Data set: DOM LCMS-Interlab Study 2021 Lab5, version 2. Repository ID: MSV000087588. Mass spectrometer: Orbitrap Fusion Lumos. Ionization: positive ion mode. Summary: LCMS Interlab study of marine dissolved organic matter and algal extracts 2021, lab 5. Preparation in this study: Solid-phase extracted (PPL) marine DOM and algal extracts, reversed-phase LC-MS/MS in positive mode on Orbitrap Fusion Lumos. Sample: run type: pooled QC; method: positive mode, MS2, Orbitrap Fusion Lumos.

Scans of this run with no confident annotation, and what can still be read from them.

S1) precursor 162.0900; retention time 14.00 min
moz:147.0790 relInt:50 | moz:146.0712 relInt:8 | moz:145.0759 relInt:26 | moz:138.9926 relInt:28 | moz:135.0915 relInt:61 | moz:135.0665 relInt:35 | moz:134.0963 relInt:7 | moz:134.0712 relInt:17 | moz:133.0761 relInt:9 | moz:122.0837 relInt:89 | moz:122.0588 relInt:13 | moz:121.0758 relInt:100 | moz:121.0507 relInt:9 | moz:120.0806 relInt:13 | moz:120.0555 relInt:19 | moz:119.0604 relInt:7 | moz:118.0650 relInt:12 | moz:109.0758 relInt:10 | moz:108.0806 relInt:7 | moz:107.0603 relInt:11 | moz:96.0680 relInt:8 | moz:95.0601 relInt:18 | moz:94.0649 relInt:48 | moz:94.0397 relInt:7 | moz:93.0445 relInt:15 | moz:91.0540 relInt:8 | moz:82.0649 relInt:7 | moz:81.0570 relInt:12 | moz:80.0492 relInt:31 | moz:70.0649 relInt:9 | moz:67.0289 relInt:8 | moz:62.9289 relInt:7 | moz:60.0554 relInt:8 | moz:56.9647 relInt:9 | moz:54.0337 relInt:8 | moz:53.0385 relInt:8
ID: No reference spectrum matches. No formula scored well. Small ions: 146.0712 C8H8N3+, 135.0665 C6H7N4+, 134.0963 C9H12N+, 134.0712 C7H8N3+, 133.0761 C8H9N2+, 121.0758 C7H9N2+, 121.0507 C5H5N4+, 120.0806 C8H10N+, 120.0555 C6H6N3+, 119.0604 C7H7N2+, 118.0650 C8H8N+, 108.0806 C7H10N+, 107.0603 C6H7N2+, 95.0601 C5H7N2+, 94.0649 C6H8N+, 94.0397 C4H4N3+, 93.0445 C5H5N2+, 91.0540 C7H7+, 82.0649 C5H8N+, 80.0492 C5H6N+, 70.0649 C4H8N+, 54.0337 C3H4N+, 53.0385 C4H5+.

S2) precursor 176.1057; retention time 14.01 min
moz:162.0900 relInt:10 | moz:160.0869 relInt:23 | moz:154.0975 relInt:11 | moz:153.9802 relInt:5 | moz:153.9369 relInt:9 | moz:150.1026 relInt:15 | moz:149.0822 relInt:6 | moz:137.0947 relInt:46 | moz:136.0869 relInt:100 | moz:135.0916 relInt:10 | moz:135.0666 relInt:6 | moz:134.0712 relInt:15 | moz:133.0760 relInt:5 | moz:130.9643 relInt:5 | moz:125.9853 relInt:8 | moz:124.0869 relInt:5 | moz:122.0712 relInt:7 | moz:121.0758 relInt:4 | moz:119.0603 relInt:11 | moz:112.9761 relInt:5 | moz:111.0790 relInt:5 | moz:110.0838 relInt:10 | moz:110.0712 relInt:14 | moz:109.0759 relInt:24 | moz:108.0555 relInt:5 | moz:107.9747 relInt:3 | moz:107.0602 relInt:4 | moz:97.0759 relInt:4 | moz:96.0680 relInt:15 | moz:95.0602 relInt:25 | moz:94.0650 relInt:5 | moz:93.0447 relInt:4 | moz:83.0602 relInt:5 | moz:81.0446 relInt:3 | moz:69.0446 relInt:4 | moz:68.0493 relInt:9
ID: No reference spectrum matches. No formula scored well. Small ions: 160.0869 C9H10N3+, 149.0822 C7H9N4+, 136.0869 C7H10N3+, 135.0916 C8H11N2+, 135.0666 C6H7N4+, 134.0712 C7H8N3+, 122.0712 C6H8N3+, 119.0603 C7H7N2+, 110.0712 C5H8N3+, 109.0759 C6H9N2+, 108.0555 C5H6N3+, 94.0650 C6H8N+, 68.0493 C4H6N+.

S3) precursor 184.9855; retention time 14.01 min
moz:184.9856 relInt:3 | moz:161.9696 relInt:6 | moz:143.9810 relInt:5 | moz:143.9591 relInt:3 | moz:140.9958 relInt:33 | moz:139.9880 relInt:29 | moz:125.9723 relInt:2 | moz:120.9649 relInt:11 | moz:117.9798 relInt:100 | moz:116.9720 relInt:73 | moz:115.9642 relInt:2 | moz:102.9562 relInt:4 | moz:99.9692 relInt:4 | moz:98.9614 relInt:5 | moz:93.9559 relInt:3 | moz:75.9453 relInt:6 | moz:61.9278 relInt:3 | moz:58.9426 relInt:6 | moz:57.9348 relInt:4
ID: Likely inorganic or metal-containing ion.

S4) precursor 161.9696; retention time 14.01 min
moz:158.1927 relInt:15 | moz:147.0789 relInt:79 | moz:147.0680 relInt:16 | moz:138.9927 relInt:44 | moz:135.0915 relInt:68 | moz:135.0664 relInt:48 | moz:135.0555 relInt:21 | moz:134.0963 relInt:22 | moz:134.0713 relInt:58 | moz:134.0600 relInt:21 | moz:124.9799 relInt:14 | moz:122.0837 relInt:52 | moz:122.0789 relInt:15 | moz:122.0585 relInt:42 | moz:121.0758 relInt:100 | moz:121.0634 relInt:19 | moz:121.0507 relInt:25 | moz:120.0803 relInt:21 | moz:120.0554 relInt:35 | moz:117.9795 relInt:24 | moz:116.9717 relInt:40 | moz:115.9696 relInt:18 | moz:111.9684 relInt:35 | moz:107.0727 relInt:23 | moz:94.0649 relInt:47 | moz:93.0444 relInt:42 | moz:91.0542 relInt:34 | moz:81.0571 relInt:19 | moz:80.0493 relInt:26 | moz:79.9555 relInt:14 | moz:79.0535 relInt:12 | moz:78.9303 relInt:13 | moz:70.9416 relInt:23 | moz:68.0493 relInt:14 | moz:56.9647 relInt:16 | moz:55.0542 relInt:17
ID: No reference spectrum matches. No formula scored well. Losses from the precursor: CO2 to 117.9795.

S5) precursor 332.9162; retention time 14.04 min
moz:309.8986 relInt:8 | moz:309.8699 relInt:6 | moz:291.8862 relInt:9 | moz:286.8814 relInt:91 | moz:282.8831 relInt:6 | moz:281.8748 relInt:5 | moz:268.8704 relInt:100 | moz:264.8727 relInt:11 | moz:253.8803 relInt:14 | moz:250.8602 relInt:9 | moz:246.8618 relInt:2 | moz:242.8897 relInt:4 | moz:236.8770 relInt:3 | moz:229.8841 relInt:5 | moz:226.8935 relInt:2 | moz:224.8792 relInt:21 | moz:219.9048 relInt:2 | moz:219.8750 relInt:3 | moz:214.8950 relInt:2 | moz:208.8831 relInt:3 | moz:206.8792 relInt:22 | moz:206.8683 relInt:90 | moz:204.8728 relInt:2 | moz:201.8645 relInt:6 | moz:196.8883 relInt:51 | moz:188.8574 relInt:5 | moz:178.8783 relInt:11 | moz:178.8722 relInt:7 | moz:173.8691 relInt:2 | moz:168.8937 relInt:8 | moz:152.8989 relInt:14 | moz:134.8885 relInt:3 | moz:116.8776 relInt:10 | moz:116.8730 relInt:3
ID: Likely inorganic or metal-containing ion.

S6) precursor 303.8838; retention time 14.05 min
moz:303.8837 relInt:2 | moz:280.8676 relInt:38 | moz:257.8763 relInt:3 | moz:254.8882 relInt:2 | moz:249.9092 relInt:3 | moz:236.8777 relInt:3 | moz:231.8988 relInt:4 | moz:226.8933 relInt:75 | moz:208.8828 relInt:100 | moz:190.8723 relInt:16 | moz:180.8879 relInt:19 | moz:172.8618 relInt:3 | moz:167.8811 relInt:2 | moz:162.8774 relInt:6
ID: Likely inorganic or metal-containing ion.

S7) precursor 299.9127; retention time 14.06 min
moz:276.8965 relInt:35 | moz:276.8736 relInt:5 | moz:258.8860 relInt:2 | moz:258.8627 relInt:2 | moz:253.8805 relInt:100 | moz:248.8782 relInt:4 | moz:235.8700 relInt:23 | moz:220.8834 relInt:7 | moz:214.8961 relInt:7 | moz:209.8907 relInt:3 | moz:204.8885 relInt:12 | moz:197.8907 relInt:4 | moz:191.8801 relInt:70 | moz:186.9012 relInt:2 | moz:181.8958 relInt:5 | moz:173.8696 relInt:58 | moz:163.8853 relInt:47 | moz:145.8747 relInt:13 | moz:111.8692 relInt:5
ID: Likely inorganic or metal-containing ion.

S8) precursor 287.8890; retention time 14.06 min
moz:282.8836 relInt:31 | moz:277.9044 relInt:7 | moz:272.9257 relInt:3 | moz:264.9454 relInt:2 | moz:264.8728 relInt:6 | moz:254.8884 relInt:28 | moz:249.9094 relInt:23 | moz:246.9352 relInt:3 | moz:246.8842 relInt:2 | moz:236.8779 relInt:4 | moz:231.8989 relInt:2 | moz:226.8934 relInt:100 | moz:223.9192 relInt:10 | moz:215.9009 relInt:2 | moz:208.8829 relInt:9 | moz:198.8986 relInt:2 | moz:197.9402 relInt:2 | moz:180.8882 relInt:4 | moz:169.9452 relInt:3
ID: Likely inorganic or metal-containing ion.

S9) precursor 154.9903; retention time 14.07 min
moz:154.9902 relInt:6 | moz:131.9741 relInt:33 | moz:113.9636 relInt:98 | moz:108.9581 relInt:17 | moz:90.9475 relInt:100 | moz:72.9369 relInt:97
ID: Likely inorganic or metal-containing ion.

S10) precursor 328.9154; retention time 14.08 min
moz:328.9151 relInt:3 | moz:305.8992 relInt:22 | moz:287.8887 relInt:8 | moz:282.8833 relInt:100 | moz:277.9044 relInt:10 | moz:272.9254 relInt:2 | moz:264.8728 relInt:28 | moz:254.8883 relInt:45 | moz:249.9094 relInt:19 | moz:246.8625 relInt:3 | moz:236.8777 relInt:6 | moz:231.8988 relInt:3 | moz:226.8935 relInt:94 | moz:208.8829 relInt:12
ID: Likely inorganic or metal-containing ion.

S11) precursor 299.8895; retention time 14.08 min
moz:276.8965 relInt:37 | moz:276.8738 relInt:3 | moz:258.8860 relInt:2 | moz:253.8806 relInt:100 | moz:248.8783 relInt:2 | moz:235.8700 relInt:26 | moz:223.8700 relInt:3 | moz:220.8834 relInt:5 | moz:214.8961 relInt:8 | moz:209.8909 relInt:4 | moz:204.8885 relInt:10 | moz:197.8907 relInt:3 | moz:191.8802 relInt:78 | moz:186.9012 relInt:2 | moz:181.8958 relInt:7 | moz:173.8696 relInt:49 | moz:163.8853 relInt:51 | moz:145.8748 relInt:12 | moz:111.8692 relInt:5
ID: Likely inorganic or metal-containing ion.

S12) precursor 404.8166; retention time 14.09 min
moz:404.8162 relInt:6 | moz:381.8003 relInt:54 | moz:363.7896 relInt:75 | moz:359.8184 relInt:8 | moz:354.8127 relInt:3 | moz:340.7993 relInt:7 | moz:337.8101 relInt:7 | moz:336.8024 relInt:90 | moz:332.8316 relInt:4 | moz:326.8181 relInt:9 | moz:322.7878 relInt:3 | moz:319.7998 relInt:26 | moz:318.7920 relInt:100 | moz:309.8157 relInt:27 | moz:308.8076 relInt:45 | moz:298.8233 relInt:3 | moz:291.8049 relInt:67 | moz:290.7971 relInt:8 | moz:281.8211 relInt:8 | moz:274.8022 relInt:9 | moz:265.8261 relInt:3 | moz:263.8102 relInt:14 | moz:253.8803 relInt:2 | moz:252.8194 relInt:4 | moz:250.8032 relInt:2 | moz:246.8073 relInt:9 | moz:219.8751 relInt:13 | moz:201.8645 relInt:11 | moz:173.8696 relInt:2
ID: Likely inorganic or metal-containing ion.

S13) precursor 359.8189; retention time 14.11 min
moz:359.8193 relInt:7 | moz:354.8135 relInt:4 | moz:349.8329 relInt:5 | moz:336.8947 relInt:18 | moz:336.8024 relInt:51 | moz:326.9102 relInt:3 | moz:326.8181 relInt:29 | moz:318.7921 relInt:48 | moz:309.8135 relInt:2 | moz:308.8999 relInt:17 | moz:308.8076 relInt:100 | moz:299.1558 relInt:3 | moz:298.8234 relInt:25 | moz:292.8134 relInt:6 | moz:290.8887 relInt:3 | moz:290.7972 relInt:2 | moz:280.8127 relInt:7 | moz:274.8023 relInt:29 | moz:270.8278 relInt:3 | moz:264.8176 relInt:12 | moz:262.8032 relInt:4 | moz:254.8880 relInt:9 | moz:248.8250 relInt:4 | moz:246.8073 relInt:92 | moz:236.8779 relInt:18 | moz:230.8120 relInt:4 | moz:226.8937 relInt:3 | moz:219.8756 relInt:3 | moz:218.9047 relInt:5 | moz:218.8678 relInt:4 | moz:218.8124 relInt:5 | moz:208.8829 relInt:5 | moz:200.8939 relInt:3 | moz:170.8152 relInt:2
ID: Likely inorganic or metal-containing ion.

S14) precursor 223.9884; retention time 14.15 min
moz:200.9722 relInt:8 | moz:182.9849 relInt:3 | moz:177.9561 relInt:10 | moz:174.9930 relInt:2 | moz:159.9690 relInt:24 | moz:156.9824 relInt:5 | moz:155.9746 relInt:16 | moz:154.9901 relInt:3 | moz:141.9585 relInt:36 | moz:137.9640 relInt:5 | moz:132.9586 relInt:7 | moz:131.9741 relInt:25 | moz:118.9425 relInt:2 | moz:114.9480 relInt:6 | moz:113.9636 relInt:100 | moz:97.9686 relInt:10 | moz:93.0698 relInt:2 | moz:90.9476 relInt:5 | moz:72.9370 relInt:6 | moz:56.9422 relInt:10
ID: Likely inorganic or metal-containing ion.

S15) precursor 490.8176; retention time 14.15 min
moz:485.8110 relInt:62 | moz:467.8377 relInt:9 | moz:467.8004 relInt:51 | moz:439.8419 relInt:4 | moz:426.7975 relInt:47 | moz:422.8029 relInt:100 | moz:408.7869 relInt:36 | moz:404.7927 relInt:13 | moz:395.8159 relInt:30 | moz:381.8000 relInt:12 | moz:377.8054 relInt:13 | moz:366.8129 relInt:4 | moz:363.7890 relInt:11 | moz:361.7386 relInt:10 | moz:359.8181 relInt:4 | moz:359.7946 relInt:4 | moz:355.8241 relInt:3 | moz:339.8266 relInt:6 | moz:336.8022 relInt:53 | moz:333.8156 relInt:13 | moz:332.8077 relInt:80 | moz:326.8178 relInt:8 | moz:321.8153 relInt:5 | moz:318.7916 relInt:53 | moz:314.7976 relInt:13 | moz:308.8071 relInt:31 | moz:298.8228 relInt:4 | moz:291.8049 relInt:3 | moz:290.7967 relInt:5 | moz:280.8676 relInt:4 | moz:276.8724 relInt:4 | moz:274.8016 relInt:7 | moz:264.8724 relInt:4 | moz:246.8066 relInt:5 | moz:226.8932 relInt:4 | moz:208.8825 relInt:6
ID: Likely inorganic or metal-containing ion.

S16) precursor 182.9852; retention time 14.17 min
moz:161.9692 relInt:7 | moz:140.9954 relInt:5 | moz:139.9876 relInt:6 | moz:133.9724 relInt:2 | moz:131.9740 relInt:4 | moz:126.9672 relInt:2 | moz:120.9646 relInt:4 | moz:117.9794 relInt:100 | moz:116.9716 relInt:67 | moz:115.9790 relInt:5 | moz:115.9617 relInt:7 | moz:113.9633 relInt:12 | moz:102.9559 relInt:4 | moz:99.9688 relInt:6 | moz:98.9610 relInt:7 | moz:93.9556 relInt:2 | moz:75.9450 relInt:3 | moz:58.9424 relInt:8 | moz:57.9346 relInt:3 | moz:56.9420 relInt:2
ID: Likely inorganic or metal-containing ion.
